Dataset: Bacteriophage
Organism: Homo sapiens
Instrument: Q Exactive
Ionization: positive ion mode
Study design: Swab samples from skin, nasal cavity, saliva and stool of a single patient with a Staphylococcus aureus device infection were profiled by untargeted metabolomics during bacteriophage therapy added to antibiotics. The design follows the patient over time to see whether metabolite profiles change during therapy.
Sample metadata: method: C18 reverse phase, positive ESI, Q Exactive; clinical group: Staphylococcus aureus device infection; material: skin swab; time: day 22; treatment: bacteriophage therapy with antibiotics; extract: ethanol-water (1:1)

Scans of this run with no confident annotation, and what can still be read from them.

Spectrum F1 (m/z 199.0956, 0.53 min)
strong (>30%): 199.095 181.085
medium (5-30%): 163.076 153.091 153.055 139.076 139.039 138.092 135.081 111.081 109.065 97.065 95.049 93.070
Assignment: Precursor loses H2O to 181.085, CH2O2 to 153.091, C2H6O to 153.055. Low-mass fragments fit 153.055 C8H9O3+, 139.076 C8H11O2+, 139.039 C7H7O3+, 138.092 C8H12NO+, 135.081 C9H11O+, 111.081 C7H11O+, 109.065 C7H9O+, 97.065 C6H9O+, 95.049 C6H7O+, 93.070 C7H9+.

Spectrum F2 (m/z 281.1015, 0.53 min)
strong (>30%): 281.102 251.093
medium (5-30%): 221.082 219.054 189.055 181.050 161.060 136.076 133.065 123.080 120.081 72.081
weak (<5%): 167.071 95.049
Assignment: Low-mass fragments fit 167.071 C9H11O3+, 136.076 C8H10NO+, 120.081 C8H10N+, 95.049 C6H7O+, 72.081 C4H10N+. Possible markers: 136.076 (tyrosine immonium), 120.081 (phenylalanine immonium).

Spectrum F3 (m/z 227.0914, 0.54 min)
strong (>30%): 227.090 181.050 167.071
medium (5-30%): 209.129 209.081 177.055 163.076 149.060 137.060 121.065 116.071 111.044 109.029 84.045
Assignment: Precursor loses H2O to 209.081, C2H6O to 181.050, C2H4O2 to 167.071, CH2O2 + H2O to 163.076. Low-mass fragments fit 167.071 C9H11O3+, 121.065 C8H9O+, 116.071 C5H10NO2+, 111.044 C6H7O2+, 109.029 C6H5O2+, 84.045 C4H6NO+.

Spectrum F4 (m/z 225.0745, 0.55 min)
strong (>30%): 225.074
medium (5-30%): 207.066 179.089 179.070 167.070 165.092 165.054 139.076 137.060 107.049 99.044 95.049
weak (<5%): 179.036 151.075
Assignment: Ion formula probably C9H14NaO5+. Another ion of the same compound would help confirm this.
Fragment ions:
  225.074: C9H14NaO5+ (precursor)
  167.070: C9H11O3+ (H3NaO2 lost)
  165.054: C9H9O3+ (H5NaO2 lost)
  151.075: C9H11O2+ (H3NaO3 lost)
  139.076: C8H11O2+ (CH3NaO3 lost)
  137.060: C8H9O2+ (CH5NaO3 lost)
  107.049: C7H7O+ (C2H7NaO4 lost)
  99.044: C5H7O2+ (C4H7NaO3 lost)
  95.049: C6H7O+ (C3H7NaO4 lost)

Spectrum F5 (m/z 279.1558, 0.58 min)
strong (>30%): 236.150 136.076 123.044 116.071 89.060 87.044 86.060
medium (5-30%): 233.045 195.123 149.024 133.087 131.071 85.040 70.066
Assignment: Ion formula probably C11H23N2O6+. Likely class: Carboxylic acids and derivatives.
Fragment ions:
  236.150: C10H22NO5+ (HNCO lost)
  195.123: C8H19O5+ (C3H4N2O lost)
  149.024: C8H5O3+ (C3H18N2O3 lost)
  136.076: C8H10NO+ (C3H13NO5 lost)
  133.087: C6H13O3+ (C5H10N2O3 lost)
  131.071: C6H11O3+ (C5H12N2O3 lost)
  123.044: C7H7O2+ (C4H16N2O4 lost)
  116.071: C5H10NO2+ (C6H13NO4 lost)
  89.060: C4H9O2+ (C7H14N2O4 lost)
  87.044: C4H7O2+ (C7H16N2O4 lost)
  86.060: C4H8NO+ (C7H15NO5 lost)
  85.040: C3H5N2O+ (C8H18O5 lost)
  70.066: C4H8N+

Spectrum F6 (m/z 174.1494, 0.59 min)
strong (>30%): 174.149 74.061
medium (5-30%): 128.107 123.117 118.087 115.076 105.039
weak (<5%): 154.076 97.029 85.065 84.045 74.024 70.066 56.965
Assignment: [M+H]+ of C9H19NO2; best candidate, uncertain: CC1(C)CC(O)CC(C)(C)N1O.
Ranked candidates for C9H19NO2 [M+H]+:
  CC1(C)CC(O)CC(C)(C)N1O: 0.64
  (1-hydroxy-2,2,5,5-tetramethylpyrrolidin-3-yl)methanol, CC1(C)CC(CO)C(C)(C)N1O: 0.06
  not listed: 0.30
Fragment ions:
  174.149: C9H20NO2+ (precursor)
  128.107: C7H14NO+ (C2H6O lost)
  118.087: C5H12NO2+ (C4H8 lost)
  115.076: C6H11O2+ (C3H9N lost)
  85.065: C5H9O+ (C4H11NO lost)
  84.045: C4H6NO+ (C5H14O lost)
  74.061: C3H8NO+ (C6H12O lost)
  74.024: C2H4NO2+ (C7H16 lost)
  70.066: C4H8N+ (C5H12O2 lost)

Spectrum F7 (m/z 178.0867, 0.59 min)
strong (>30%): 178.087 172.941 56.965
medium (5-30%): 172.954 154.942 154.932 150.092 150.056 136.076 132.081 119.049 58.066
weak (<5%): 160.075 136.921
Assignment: The ion is C10H12NO2+.

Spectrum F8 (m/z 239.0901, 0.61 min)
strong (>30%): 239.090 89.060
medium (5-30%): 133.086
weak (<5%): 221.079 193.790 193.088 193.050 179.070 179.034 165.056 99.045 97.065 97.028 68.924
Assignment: Ion C10H16NaO5+, likely [M+Na]+ of C10H16O5; structure open. This scan alone may not settle the call.
Fragment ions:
  239.090: C10H16NaO5+ (precursor)
  221.079: C10H14NaO4+ (H2O lost)
  179.070: C10H11O3+ (H5NaO2 lost)
  165.056: C9H9O3+ (CH7NaO2 lost)
  133.086: C6H13O3+ (C4H3NaO2 lost)
  99.045: C5H7O2+ (C5H9NaO3 lost)
  97.065: C6H9O+ (C4H7NaO4 lost)
  97.028: C5H5O2+ (C5H11NaO3 lost)
  89.060: C4H9O2+ (C6H7NaO3 lost)
